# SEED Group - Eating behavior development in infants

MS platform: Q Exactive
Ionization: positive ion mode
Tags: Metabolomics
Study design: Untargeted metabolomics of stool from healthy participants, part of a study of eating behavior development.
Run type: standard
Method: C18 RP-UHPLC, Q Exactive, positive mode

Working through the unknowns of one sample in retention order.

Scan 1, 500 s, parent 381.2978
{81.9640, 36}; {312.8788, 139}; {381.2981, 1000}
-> Tentative composition C23H41O4+. May be an in-source fragment.

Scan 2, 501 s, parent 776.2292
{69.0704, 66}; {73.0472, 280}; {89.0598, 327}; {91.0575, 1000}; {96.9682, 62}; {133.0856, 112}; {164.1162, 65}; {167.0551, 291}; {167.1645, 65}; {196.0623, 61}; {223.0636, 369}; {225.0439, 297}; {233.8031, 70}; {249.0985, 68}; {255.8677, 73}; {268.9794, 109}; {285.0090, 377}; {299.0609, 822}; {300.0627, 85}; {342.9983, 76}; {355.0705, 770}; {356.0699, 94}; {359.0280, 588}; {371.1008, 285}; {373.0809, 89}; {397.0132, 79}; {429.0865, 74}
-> Reads as siloxane background ion. Confidence 0.95.

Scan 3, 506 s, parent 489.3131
{57.0703, 82} [C4H9+]; {80.9479, 91}; {90.9766, 227}; {123.0244, 46}; {131.0773, 42}; {138.8428, 53}; {158.9641, 97}; {171.0141, 535}; {172.0141, 220}; {173.0113, 106}; {216.9229, 82}; {226.9516, 99}; {239.1141, 108}; {240.1146, 78}; {241.1102, 60}; {265.0616, 346} [C13H14O4P+]; {321.1260, 451} [C17H22O4P+ loss of C12H24]; {322.1270, 58}; {372.3283, 63}; {377.1882, 1000} [C21H30O4P+ loss of C8H16]; {378.1898, 82}; {433.2497, 233} [C25H38O4P+ loss of C4H8]; {449.3175, 51}
-> Tentative composition C29H46O4P+. Confidence 0.61.

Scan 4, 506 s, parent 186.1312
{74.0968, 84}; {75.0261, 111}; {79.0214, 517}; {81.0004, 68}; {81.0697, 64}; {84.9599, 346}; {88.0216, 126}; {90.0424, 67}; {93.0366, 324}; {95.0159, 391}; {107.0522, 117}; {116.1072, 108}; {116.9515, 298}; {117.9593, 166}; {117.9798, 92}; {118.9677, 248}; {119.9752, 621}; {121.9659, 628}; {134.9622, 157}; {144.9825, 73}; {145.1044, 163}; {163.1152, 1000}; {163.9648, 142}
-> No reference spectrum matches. Formula: undetermined. Small ions: 81.0697 C6H9+, 74.0968 C4H12N+.

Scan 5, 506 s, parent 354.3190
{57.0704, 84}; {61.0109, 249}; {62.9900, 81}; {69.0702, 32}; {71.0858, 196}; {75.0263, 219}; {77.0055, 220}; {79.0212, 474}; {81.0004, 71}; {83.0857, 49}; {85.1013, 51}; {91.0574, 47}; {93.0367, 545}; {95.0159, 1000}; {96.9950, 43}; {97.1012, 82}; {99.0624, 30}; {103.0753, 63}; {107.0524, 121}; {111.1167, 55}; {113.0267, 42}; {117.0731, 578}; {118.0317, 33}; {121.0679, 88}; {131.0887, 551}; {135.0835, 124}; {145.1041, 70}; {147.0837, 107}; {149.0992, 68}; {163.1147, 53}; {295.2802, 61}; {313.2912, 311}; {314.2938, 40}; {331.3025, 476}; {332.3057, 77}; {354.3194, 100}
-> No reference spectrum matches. Formula: undetermined. Small ions: 111.1167 C8H15+, 97.1012 C7H13+, 85.1013 C6H13+, 71.0858 C5H11+, 57.0704 C4H9+.

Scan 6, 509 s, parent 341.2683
{57.0705, 126} [C4H9+ (*CCCC)]; {71.0860, 143} [C5H11+]; {90.9767, 40}; {99.0077, 1000} [C4H3O3+]; {117.0183, 816} [C4H5O4+]; {300.8847, 33}; {301.0746, 137}; {341.2673, 126} [C20H37O4+ (precursor)]
-> [M+H]+ of C20H36O4, probably Bis(2-ethylhexyl), CCCCC(CC)COC(=O)C=CC(=O)OCC(CC)CCCC. Confidence 0.79.
Candidates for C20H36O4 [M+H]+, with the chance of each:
  Bis(2-ethylhexyl), CCCCC(CC)COC(=O)C=CC(=O)OCC(CC)CCCC, p=79%
  not listed, p=21%

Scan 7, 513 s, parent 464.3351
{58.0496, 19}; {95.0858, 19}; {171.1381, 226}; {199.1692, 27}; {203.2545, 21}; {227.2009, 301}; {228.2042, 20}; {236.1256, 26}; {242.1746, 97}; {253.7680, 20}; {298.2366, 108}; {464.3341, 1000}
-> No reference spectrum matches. Candidate ion formulas, none certain: C27H46NO5+ (score 0.43, explains 73%). Small ions: 95.0858 C7H11+.

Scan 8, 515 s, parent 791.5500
{87.0442, 54} [C4H7O2+]; {89.0600, 280} [C4H9O2+]; {133.0862, 94} [C6H13O3+]; {165.1333, 39}; {210.1126, 42}; {309.9545, 50}; {507.2779, 47} [C22H44NaO11+]; {592.5398, 45}; {747.2318, 59}; {791.5492, 1000} [C40H80NaO13+ (precursor)]
-> [M+Na]+ of C40H80O13; a weak lead is CCCCCCCCCCCCCCCCCC(=O)OCCOCCOCCOCCOCCOCCOCCOCCOCCOCCOCCO or something close to it. This ion alone may not settle the call. Confidence 0.62.

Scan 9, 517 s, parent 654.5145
{89.0597, 136}; {133.0860, 80}; {311.2939, 1000} [C20H39O2+]; {312.2972, 153}
-> [M+NH4]+ of C34H68O10; a weak lead is CCCCCCCCCCCCCCCCCC(=O)OCCOCCOCCOCCOCCOCCOCCOCCO or something close to it. Confidence 0.52.
Candidates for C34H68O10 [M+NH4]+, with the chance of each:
  CCCCCCCCCCCCCCCCCC(=O)OCCOCCOCCOCCOCCOCCOCCOCCO, p=43%
  not listed, p=57%

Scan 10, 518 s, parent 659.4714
{64.9934, 35}; {71.0853, 42} [C5H11+]; {73.0289, 44} [C3H5O2+]; {73.0650, 44} [C4H9O+]; {89.0598, 497}; {91.9999, 45}; {96.8596, 38}; {133.0860, 193}; {199.1263, 46}; {236.7839, 40}; {238.2477, 41}; {322.8656, 53}; {585.7112, 51}; {630.4415, 58}; {659.4709, 1000} [C34H68NaO10+ (precursor)]
-> [M+Na]+ of C34H68O10; a weak lead is CCCCCCCCCCCCCCCCCC(=O)OCCOCCOCCOCCOCCOCCOCCOCCO or something close to it. This ion alone may not settle the call. Confidence 0.69.

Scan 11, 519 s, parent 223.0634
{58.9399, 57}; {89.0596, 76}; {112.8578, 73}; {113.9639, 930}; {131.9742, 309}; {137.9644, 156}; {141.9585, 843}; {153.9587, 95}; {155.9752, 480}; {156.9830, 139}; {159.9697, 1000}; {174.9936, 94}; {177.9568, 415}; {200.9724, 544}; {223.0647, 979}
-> Reads as inorganic or metal-containing ion. Confidence 0.80.

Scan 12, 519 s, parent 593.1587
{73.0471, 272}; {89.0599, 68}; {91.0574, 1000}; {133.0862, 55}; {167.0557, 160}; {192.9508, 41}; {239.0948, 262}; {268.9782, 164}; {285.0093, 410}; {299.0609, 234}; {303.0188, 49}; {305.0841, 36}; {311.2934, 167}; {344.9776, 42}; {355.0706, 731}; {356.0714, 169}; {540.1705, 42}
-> Reads as siloxane background ion. Confidence 0.95.

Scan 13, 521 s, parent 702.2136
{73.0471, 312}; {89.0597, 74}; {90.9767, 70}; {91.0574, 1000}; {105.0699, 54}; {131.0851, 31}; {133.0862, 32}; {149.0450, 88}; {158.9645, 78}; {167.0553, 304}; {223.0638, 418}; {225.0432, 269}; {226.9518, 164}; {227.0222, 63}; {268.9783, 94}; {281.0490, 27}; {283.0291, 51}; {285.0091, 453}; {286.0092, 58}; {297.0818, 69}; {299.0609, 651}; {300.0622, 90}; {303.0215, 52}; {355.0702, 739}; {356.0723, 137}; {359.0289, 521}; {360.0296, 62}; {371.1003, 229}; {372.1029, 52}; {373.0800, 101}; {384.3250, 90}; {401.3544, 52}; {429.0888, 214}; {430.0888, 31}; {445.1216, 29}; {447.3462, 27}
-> Reads as siloxane background ion. Confidence 0.95.

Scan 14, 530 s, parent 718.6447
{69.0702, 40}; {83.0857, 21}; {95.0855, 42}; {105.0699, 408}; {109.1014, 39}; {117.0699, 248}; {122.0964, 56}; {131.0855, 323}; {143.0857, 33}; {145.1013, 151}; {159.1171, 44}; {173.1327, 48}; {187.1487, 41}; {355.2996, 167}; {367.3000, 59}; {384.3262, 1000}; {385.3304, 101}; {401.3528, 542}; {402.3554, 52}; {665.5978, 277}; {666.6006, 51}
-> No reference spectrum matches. Formula: undetermined. Small ions: 145.1013 C11H13+, 131.0855 C10H11+, 122.0964 C8H12N+, 117.0699 C9H9+, 105.0699 C8H9+.

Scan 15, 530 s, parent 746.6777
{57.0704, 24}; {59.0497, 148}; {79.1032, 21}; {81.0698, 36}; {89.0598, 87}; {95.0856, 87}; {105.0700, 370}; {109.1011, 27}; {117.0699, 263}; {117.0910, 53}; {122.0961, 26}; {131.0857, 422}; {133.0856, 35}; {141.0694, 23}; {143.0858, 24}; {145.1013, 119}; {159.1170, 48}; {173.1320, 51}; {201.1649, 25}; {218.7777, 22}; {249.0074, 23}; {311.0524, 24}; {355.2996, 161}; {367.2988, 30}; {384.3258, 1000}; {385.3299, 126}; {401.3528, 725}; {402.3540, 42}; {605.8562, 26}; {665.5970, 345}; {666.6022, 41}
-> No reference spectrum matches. Formula: undetermined. Small ions: 145.1013 C11H13+, 131.0857 C10H11+, 117.0699 C9H9+, 105.0700 C8H9+, 95.0856 C7H11+, 89.0598 C4H9O2+, 59.0497 C3H7O+.
